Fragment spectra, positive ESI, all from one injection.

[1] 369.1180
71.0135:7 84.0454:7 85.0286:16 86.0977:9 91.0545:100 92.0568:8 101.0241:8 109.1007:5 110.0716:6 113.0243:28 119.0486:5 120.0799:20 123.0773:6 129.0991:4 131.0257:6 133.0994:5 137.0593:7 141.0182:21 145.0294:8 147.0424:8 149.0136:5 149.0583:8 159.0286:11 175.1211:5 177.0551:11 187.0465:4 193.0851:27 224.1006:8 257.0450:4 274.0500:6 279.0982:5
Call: Mass differences fit C6H8O6 to 193.0851. Small ions: 110.0716 C5H8N3+, 101.0241 C4H5O3+, 91.0545 C7H7+, 85.0286 C4H5O2+, 71.0135 C3H3O2+. Often a marker: 91.0545 (benzyl or tropylium); isomers are possible. No formula scored well. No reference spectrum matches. Retention time: 176 s.

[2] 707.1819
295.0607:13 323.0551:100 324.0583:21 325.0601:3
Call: Tentative composition C32H35O18+. Retention time: 177 s.
Fragment ions: 323.0551 C18H11O6+ | 295.0607 C17H11O5+

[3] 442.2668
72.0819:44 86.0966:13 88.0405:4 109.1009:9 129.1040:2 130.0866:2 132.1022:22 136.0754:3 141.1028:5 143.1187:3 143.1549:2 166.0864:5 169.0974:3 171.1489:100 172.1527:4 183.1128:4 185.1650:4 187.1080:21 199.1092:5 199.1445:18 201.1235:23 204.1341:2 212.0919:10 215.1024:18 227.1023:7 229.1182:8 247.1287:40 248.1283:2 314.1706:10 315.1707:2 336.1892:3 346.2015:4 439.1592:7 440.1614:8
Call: Ion C20H36N5O6+, likely [M+H]+ of C20H35N5O6; structure open. A better scan would help confirm this. Retention time: 178 s.
Fragment ions: 314.1706 C14H24N3O5+ | 247.1287 C10H19N2O5+ | 229.1182 C10H17N2O4+ | 227.1023 C10H15N2O4+ | 215.1024 C9H15N2O4+ | 212.0919 C10H14NO4+ | 201.1235 C9H17N2O3+ | 199.1445 C10H19N2O2+ | 187.1080 C8H15N2O3+ | 171.1489 C9H19N2O+ | 166.0864 C9H12NO2+ | 141.1028 C7H13N2O+ | 132.1022 C6H14NO2+ | 109.1009 C8H13+ | 86.0966 C5H12N+

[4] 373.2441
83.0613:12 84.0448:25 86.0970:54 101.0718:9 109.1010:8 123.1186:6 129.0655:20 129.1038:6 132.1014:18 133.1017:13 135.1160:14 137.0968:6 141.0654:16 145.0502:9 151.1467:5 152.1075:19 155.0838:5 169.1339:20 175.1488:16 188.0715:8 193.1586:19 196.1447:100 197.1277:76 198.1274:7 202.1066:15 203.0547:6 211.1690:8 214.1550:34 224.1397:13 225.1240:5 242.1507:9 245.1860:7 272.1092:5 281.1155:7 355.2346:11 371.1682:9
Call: [M+H]+ of C17H32N4O5; a weak lead is Gln-Leu-Ile, CCC(C)C(NC(=O)C(CC(C)C)NC(=O)C(N)CCC(N)=O)C(=O)O or something close to it. Retention time: 179 s.
Candidates for C17H32N4O5 [M+H]+, with the chance of each: Gln-Ile-Leu, CCC(C)C(NC(=O)C(N)CCC(N)=O)C(=O)NC(CC(C)C)C(=O)O, p=0.13 | Gln-Leu-Leu, CC(C)CC(NC(=O)C(CC(C)C)NC(=O)C(N)CCC(N)=O)C(=O)O, p=0.12 | Gln-Leu-Ile, CCC(C)C(NC(=O)C(CC(C)C)NC(=O)C(N)CCC(N)=O)C(=O)O, p=0.08 | Gln-Ile-Ile, CCC(C)C(NC(=O)C(NC(=O)C(N)CCC(N)=O)C(C)CC)C(=O)O, p=0.06 | something else, p=0.61
Fragment ions: 355.2346 C17H31N4O4+ | 245.1860 C12H25N2O3+ | 242.1507 C11H20N3O3+ | 225.1240 C11H17N2O3+ | 224.1397 C11H18N3O2+ | 214.1550 C10H20N3O2+ | 211.1690 C13H23O2+ | 198.1274 C14H16N+ | 197.1277 C10H17N2O2+ | 196.1447 C10H18N3O+ | 193.1586 C13H21O+ | 188.0715 C11H10NO2+ | 175.1488 C13H19+ | 169.1339 C9H17N2O+ | 152.1075 C9H14NO+ | 141.0654 C6H9N2O2+ | 137.0968 C9H13O+ | 135.1160 C10H15+ | 133.1017 C10H13+ | 132.1014 C6H14NO2+ | 129.0655 C5H9N2O2+ | 109.1010 C8H13+ | 101.0718 C4H9N2O+ | 86.0970 C5H12N+ | 84.0448 C4H6NO+ | 83.0613 C4H7N2+

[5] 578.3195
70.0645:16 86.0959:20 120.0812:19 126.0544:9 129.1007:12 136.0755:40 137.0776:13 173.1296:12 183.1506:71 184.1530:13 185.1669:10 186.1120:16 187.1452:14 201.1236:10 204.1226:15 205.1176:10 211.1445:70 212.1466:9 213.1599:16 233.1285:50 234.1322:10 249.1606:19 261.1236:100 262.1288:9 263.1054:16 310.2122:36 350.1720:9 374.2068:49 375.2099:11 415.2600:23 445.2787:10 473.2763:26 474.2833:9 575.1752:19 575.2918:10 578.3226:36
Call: Ion C28H44N5O8+, likely [M+H]+ of C28H43N5O8; structure open. Likely class: Polypeptides. Retention time: 180 s.
Fragment ions: 578.3226 C28H44N5O8+ precursor | 474.2833 C22H40N3O8+ | 473.2763 C25H37N4O5+ | 415.2600 C24H35N2O4+ | 374.2068 C20H28N3O4+ | 350.1720 C17H24N3O5+ | 310.2122 C16H28N3O3+ | 263.1054 C16H13N3O+• | 261.1236 C14H17N2O3+ | 249.1606 C14H21N2O2+ | 233.1285 C13H17N2O2+ | 213.1599 C11H21N2O2+ | 211.1445 C11H19N2O2+ | 205.1176 C8H17N2O4+ | 204.1226 C9H18NO4+ | 201.1236 C9H17N2O3+ | 187.1452 C9H19N2O2+ | 186.1120 C9H16NO3+ | 173.1296 C8H17N2O2+ | 136.0755 C8H10NO+ | 126.0544 C6H8NO2+ | 120.0812 C8H10N+ | 86.0959 C5H12N+ | 70.0645 C4H8N+

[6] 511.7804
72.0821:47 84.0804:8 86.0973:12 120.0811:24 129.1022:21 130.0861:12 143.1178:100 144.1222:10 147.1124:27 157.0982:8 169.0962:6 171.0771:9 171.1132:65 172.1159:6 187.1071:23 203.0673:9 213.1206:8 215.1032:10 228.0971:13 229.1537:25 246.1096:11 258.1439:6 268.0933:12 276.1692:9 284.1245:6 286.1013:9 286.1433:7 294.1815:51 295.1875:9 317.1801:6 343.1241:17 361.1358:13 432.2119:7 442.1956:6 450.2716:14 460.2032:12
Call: Small ions: 171.1132 C8H15N2O2+, 147.1124 C6H15N2O2+, 143.1178 C7H15N2O+, 129.1022 C6H13N2O+, 120.0811 C8H10N+, 84.0804 C5H10N+. Often a marker: 120.0811 (phenylalanine immonium); isomers are possible. No formula scored well. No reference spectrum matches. Retention time: 181 s.

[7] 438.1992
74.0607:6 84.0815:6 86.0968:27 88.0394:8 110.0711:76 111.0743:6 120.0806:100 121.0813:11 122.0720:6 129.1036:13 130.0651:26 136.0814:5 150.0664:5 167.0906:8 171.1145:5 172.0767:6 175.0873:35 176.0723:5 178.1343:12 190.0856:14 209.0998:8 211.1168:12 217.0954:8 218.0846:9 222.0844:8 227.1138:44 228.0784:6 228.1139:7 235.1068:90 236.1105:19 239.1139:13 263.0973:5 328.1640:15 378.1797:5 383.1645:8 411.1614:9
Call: Small ions: 130.0651 C9H8N+, 120.0806 C8H10N+, 110.0711 C5H8N3+, 88.0394 C3H6NO2+, 86.0968 C5H12N+, 84.0815 C5H10N+, 74.0607 C3H8NO+. Often a marker: 130.0651 (indole methylene), 120.0806 (phenylalanine immonium), 110.0711 (histidine immonium); isomers are possible. No formula scored well. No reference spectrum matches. Retention time: 182 s.

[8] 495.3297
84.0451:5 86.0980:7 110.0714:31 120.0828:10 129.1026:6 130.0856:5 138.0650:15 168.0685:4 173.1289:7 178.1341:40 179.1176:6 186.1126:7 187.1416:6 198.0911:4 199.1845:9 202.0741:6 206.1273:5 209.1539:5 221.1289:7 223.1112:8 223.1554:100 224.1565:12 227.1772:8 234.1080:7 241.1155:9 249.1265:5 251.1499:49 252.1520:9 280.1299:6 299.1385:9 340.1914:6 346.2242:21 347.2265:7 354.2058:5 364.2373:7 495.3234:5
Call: Ion C24H43N6O5+, likely [M+H]+ of C24H42N6O5; structure open. Retention time: 183 s.
Fragment ions: 346.2242 C18H28N5O2+ | 340.1914 C21H26NO3+ | 280.1299 C13H18N3O4+ | 251.1499 C12H19N4O2+ | 234.1080 C8H16N3O5+ | 223.1554 C11H19N4O+ | 223.1112 C16H15O+ | 221.1289 C12H17N2O2+ | 209.1539 C13H21O2+ | 198.0911 C13H12NO+ | 186.1126 C9H16NO3+ | 179.1176 C10H15N2O+ | 178.1341 C10H16N3+ | 173.1289 C8H17N2O2+ | 130.0856 C6H12NO2+ | 129.1026 C6H13N2O+ | 110.0714 C5H8N3+ | 84.0451 C4H6NO+

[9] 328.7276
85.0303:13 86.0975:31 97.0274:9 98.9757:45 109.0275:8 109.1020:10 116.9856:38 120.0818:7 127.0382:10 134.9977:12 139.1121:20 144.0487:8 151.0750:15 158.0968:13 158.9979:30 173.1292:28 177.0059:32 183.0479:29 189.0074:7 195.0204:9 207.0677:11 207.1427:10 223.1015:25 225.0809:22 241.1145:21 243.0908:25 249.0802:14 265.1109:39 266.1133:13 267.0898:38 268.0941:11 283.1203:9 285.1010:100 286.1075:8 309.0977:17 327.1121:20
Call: Small ions: 109.1020 C8H13+. No formula scored well. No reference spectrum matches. Retention time: 184 s.

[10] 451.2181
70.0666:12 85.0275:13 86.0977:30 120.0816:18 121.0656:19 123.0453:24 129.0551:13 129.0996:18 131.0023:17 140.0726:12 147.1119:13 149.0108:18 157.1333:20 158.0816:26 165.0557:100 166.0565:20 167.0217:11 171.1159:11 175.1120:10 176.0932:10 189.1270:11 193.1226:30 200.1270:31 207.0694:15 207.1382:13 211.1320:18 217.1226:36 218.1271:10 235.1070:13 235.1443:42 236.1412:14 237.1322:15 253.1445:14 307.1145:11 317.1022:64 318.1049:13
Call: Small ions: 158.0816 C7H12NO3+, 129.0551 C6H9O3+, 121.0656 C8H9O+. No formula scored well. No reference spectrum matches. Retention time: 185 s.

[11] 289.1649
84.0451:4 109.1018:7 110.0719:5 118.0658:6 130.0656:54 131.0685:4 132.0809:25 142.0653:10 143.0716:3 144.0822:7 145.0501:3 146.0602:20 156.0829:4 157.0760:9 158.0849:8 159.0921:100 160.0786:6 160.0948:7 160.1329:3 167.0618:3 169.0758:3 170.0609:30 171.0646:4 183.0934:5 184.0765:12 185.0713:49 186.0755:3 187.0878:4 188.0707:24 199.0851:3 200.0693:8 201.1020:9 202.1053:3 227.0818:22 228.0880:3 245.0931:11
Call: Small ions: 159.0921 C10H11N2+, 157.0760 C10H9N2+, 142.0653 C10H8N+, 132.0809 C9H10N+, 130.0656 C9H8N+, 118.0658 C8H8N+, 109.1018 C8H13+. Often a marker: 159.0921 (tryptophan immonium), 130.0656 (indole methylene); isomers are possible. No formula scored well. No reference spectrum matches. Retention time: 185 s.

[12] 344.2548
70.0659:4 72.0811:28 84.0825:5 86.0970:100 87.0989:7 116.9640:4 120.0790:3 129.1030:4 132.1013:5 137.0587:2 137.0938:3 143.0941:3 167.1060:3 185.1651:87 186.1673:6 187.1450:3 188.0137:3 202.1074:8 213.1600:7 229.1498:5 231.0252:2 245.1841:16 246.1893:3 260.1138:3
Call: [M+H]+ of C17H33N3O4; a weak lead is Val-Leu-Ile, CCC(C)C(NC(=O)C(CC(C)C)NC(=O)C(N)C(C)C)C(=O)O or something close to it. Retention time: 186 s.
Candidates for C17H33N3O4 [M+H]+, with the chance of each: Val-Ile-Ile, CCC(C)C(NC(=O)C(NC(=O)C(N)C(C)C)C(C)CC)C(=O)O, p=0.06 | Val-Ile-Leu, CCC(C)C(NC(=O)C(N)C(C)C)C(=O)NC(CC(C)C)C(=O)O, p=0.04 | Val-Leu-Ile, CCC(C)C(NC(=O)C(CC(C)C)NC(=O)C(N)C(C)C)C(=O)O, p=0.03 | something else, p=0.87
Fragment ions: 213.1600 C11H21N2O2+ | 202.1074 C9H16NO4+ | 185.1651 C10H21N2O+ | 132.1013 C6H14NO2+ | 86.0970 C5H12N+ | 72.0811 C4H10N+ | 70.0659 C4H8N+

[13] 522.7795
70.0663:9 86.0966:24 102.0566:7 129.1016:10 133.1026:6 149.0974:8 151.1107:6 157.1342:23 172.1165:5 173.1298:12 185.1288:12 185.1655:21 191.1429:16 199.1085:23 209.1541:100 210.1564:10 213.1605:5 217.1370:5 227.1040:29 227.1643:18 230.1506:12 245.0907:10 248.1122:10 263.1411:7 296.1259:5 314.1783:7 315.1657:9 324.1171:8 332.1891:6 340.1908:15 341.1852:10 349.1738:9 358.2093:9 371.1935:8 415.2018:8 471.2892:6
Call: Small ions: 157.1342 C8H17N2O+, 86.0966 C5H12N+. Often a marker: 86.0966 (leucine or isoleucine immonium); isomers are possible. No formula scored well. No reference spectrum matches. Retention time: 187 s.

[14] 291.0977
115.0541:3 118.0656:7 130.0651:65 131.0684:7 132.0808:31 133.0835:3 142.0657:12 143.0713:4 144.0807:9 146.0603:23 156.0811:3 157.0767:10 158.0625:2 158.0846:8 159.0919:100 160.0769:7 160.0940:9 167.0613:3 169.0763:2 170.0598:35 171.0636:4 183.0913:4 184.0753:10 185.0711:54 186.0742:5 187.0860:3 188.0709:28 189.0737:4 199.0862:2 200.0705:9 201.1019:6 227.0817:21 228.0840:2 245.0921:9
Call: Tentatively Malonyltryptophan, O=C(O)CC(=O)NC(Cc1c[nH]c2ccccc12)C(=O)O (C14H14N2O5, [M+H]+). Likely class: Carboxylic acids and derivatives. Retention time: 188 s.
Candidates for C14H14N2O5 [M+H]+, with the chance of each: Malonyltryptophan, O=C(O)CC(=O)NC(Cc1c[nH]c2ccccc12)C(=O)O, p=0.67 | something else, p=0.33
Fragment ions: 245.0921 C13H13N2O3+ | 227.0817 C13H11N2O2+ | 201.1019 C12H13N2O+ | 200.0705 C12H10NO2+ | 188.0709 C11H10NO2+ | 185.0711 C11H9N2O+ | 184.0753 C12H10NO+ | 183.0913 C12H11N2+ | 170.0598 C11H8NO+ | 159.0919 C10H11N2+ | 157.0767 C10H9N2+ | 146.0603 C9H8NO+ | 144.0807 C10H10N+ | 142.0657 C10H8N+ | 132.0808 C9H10N+ | 130.0651 C9H8N+ | 118.0656 C8H8N+

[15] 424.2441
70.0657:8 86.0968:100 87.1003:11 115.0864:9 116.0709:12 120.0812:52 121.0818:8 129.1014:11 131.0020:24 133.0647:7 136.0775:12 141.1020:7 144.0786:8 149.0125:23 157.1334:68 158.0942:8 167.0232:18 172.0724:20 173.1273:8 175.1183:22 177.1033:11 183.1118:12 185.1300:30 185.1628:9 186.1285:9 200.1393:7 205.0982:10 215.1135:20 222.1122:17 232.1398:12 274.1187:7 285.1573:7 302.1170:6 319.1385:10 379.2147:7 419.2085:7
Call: Small ions: 120.0812 C8H10N+, 116.0709 C5H10NO2+, 115.0864 C5H11N2O+, 86.0968 C5H12N+, 70.0657 C4H8N+. Often a marker: 120.0812 (phenylalanine immonium), 86.0968 (leucine or isoleucine immonium); isomers are possible. No formula scored well. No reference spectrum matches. Retention time: 189 s.

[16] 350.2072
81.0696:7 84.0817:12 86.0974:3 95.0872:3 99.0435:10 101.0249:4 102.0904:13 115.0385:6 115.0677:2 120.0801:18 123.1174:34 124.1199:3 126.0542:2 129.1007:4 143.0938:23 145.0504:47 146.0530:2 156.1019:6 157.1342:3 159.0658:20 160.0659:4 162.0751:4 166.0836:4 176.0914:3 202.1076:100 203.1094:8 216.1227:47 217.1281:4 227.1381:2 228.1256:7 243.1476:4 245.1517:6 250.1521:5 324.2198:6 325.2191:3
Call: Ion C18H28N3O4+, likely [M+H]+ of C18H27N3O4; structure open. A better scan would help confirm this. Retention time: 189 s.
Fragment ions: 216.1227 C10H18NO4+ | 202.1076 C9H16NO4+ | 159.0658 C7H11O4+ | 156.1019 C8H14NO2+ | 145.0504 C6H9O4+ | 123.1174 C9H15+ | 120.0801 C8H10N+ | 115.0385 C5H7O3+ | 99.0435 C5H7O2+ | 84.0817 C5H10N+ | 81.0696 C6H9+

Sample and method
Sample origin: Malus domestica
MS platform: maXis
Material: apple cider
Strain: Ribston Pippin
